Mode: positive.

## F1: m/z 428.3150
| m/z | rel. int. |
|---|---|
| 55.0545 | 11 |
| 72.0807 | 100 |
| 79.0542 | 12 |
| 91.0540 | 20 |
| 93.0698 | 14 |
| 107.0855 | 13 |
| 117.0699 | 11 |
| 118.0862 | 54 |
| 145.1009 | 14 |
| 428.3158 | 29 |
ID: Tentatively the lipid FA 22:6 amide of valine (C27H41NO3, [M+H]+). (p = 0.51). RT = 8.4 min.
Annotated peaks: 55.0545 C4H7+; 72.0807 C4H10N+; 79.0542 C6H7+; 91.0540 C7H7+; 93.0698 C7H9+; 107.0855 C8H11+; 117.0699 C9H9+; 118.0862 C5H12NO2+; 145.1009 C11H13+; 428.3158 C27H42NO3+ precursor

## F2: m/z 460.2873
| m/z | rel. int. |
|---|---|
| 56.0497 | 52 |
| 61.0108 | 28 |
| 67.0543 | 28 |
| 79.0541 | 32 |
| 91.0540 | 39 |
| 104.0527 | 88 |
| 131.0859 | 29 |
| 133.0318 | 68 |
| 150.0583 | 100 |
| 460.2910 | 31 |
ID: Tentatively the lipid FA 22:6 amide of methionine (C27H41NO3S, [M+H]+). (p = 0.69). RT = 8.3 min.
Annotated peaks: 56.0497 C3H6N+; 61.0108 C2H5S+; 67.0543 C5H7+; 79.0541 C6H7+; 91.0540 C7H7+; 104.0527 C4H10NS+; 131.0859 C10H11+; 133.0318 C5H9O2S+; 150.0583 C5H12NO2S+; 460.2910 C27H42NO3S+ precursor

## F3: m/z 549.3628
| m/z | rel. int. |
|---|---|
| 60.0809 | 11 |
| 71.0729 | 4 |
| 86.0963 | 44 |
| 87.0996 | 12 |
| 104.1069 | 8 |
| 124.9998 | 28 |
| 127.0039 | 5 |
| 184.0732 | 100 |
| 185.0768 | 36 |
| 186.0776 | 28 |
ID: Small ions: 104.1069 C5H14NO+, 86.0963 C5H12N+, 60.0809 C3H10N+. RT = 7.5 min

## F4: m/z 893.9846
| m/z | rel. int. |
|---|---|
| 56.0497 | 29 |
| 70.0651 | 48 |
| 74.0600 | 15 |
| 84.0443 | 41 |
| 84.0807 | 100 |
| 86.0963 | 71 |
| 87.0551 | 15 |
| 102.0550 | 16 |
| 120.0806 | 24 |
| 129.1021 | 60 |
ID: Small ions: 102.0550 C4H8NO2+, 87.0551 C3H7N2O+, 86.0963 C5H12N+, 84.0807 C5H10N+, 84.0443 C4H6NO+, 74.0600 C3H8NO+, 70.0651 C4H8N+, 56.0497 C3H6N+. Often a marker: 86.0963 (leucine or isoleucine immonium), 84.0807 (lysine or pipecolate immonium), 84.0443 (glutamate or glutamine fragment); isomers are possible. RT = 6.4 min

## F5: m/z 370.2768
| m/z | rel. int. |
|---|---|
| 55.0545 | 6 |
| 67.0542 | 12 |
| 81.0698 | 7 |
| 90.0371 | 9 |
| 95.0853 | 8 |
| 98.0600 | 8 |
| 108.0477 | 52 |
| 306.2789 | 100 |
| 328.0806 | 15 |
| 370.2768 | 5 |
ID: Best ion formula, uncertain: C21H40NO2S+. (p = 0.65). RT = 7.9 min.
Annotated peaks: 55.0545 C4H7+; 67.0542 C5H7+; 81.0698 C6H9+; 90.0371 C3H8NS+; 95.0853 C7H11+; 98.0600 C5H8NO+; 108.0477 C3H10NOS+; 306.2789 C20H36NO+ loss of CH4OS; 370.2768 C21H40NO2S+ precursor
Candidates for C21H39NO2S [M+H]+, with the chance of each: CCCCCC=CCC=CCCCCCCCC(=O)NCCS(C)=O (in silico), p=0.14; other, p=0.86

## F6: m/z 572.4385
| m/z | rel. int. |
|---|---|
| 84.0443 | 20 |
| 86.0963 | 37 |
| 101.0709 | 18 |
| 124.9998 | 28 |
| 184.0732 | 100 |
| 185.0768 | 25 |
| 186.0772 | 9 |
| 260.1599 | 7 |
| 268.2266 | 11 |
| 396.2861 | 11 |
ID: Small ions: 101.0709 C4H9N2O+, 86.0963 C5H12N+, 84.0443 C4H6NO+. Often a marker: 84.0443 (glutamate or glutamine fragment); isomers are possible. RT = 7.5 min

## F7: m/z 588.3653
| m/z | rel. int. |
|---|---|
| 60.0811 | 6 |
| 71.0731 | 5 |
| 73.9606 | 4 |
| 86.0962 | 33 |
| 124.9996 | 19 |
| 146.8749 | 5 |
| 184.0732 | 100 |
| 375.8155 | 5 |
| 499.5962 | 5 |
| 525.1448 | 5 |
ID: Likely the lipid PC 22:3 (C30H54NO8P, [M+H]+). (p = 0.90). RT = 6.6 min.
Annotated peaks: 60.0811 C3H10N+; 86.0962 C5H12N+; 124.9996 C2H6O4P+; 184.0732 C5H15NO4P+

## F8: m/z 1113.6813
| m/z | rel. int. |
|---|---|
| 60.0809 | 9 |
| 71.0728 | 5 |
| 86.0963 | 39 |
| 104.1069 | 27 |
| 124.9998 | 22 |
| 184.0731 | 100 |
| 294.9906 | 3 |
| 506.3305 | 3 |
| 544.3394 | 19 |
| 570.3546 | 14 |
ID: Tentatively the lipid LPC 20:3 or its isomer PC O-20:3 (C28H52NO7P, [2M+Na]+). Another ion of the same compound would help confirm this. (p = 0.69). RT = 7.4 min.
Annotated peaks: 60.0809 C3H10N+; 86.0963 C5H12N+; 104.1069 C5H14NO+

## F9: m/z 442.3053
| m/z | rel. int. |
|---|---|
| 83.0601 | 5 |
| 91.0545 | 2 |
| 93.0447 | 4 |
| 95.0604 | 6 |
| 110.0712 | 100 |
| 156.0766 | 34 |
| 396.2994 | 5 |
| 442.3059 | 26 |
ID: Tentatively the lipid FA 20:4 amide of histidine (C26H39N3O3, [M+H]+). (p = 0.58). RT = 6.7 min.
Annotated peaks: 83.0601 C4H7N2+; 93.0447 C5H5N2+; 95.0604 C5H7N2+; 110.0712 C5H8N3+; 156.0766 C6H10N3O2+; 396.2994 C25H38N3O+ loss of CH2O2; 442.3059 C26H40N3O3+ precursor

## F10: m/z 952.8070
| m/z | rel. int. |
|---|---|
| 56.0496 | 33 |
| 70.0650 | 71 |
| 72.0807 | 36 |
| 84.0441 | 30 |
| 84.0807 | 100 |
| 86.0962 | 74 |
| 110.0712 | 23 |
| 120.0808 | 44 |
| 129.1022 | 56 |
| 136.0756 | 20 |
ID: Small ions: 136.0756 C8H10NO+, 110.0712 C5H8N3+, 86.0962 C5H12N+, 84.0807 C5H10N+, 84.0441 C4H6NO+, 72.0807 C4H10N+, 70.0650 C4H8N+, 56.0496 C3H6N+. Often a marker: 136.0756 (tyrosine immonium), 110.0712 (histidine immonium), 86.0962 (leucine or isoleucine immonium); isomers are possible. RT = 6.2 min

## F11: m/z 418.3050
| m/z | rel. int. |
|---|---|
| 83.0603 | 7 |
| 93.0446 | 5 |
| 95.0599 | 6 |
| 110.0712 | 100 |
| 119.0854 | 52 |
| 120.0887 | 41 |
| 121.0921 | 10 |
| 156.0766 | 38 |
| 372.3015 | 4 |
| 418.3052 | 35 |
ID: Tentatively the lipid FA 18:2 amide of histidine (C24H39N3O3, [M+H]+). (p = 0.52). RT = 6.6 min.
Annotated peaks: 83.0603 C4H7N2+; 93.0446 C5H5N2+; 95.0599 C5H7N2+; 110.0712 C5H8N3+; 119.0854 C9H11+; 156.0766 C6H10N3O2+; 418.3052 C24H40N3O3+ precursor

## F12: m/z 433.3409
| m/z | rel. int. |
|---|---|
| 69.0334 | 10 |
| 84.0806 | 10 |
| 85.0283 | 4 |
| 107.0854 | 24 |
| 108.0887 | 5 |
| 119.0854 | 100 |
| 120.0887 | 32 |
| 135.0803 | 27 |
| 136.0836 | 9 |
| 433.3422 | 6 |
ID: Best ion formula, uncertain: C24H46N2NaO3+. Another ion of the same compound would help confirm this. (p = 0.51). RT = 6.7 min.
Annotated peaks: 69.0334 C4H5O+; 84.0806 C5H10N+; 85.0283 C4H5O2+; 107.0854 C8H11+; 119.0854 C9H11+; 135.0803 C9H11O+; 433.3422 C24H46N2NaO3+ precursor

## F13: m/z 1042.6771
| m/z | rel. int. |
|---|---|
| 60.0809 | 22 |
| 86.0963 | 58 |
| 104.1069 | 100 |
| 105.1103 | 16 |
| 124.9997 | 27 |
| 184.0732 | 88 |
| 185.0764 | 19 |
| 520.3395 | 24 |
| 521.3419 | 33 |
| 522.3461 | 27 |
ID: Small ions: 104.1069 C5H14NO+, 86.0963 C5H12N+, 60.0809 C3H10N+. Often a marker: 104.1069 (choline); isomers are possible. RT = 7.4 min

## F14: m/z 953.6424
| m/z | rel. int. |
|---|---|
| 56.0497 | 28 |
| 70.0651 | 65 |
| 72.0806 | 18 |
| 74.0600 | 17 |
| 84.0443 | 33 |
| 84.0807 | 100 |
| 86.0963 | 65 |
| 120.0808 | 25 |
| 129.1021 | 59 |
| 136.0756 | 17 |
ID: C54H94N2NaO6S2+; most likely C27H47NO3S as [2M+Na]+. No structure assigned. Another ion of the same compound would help confirm this. (p = 0.77). RT = 6.5 min.
Annotated peaks: 56.0497 C3H6N+; 70.0651 C4H8N+; 72.0806 C4H10N+; 74.0600 C3H8NO+; 84.0443 C4H6NO+; 84.0807 C5H10N+; 86.0963 C5H12N+; 136.0756 C8H10NO+

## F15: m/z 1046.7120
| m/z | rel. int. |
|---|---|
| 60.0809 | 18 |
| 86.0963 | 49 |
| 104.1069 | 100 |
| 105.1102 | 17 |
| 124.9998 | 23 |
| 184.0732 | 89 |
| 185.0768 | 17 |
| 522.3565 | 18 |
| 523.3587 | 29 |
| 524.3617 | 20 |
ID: Small ions: 104.1069 C5H14NO+, 86.0963 C5H12N+, 60.0809 C3H10N+. Often a marker: 104.1069 (choline); isomers are possible. RT = 7.7 min

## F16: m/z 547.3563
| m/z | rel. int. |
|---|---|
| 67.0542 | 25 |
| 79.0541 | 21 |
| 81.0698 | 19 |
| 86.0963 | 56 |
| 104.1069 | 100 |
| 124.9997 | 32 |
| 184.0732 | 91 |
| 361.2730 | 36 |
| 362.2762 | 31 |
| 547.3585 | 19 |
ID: Small ions: 104.1069 C5H14NO+, 86.0963 C5H12N+, 81.0698 C6H9+, 79.0541 C6H7+, 67.0542 C5H7+. Often a marker: 104.1069 (choline); isomers are possible. RT = 7.7 min

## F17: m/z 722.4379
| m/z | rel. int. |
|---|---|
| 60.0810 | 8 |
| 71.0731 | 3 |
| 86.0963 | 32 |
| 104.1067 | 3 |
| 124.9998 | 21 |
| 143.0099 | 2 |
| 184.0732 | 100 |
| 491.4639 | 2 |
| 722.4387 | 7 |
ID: Small ions: 86.0963 C5H12N+, 60.0810 C3H10N+. RT = 7.9 min

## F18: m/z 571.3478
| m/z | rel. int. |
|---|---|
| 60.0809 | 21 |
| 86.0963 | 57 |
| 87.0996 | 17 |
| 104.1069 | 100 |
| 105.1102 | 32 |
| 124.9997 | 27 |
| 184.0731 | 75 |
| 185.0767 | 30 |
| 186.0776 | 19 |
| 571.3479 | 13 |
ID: Small ions: 104.1069 C5H14NO+, 86.0963 C5H12N+, 60.0809 C3H10N+. Often a marker: 104.1069 (choline); isomers are possible. RT = 7.3 min

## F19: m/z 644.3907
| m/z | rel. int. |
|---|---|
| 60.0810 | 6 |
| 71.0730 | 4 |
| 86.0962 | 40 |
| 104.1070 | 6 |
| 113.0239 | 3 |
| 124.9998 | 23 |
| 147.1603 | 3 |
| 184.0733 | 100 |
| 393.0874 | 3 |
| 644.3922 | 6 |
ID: Best ion formula, uncertain: C31H60NNaO9P+. (p = 0.74). RT = 7.5 min.
Annotated peaks: 60.0810 C3H10N+; 86.0962 C5H12N+; 104.1070 C5H14NO+; 644.3922 C31H60NNaO9P+ precursor

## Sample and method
Organism: Mus musculus
Acquired on: Q Exactive
Study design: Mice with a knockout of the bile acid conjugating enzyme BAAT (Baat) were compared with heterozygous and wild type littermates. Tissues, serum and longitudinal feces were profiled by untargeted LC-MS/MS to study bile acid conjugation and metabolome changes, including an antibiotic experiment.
Material: liver
Extract: 70% methanol
Dataset: BAAT knockout mouse metabolome
Keywords: Mouse, bile acid, BAAT
MassIVE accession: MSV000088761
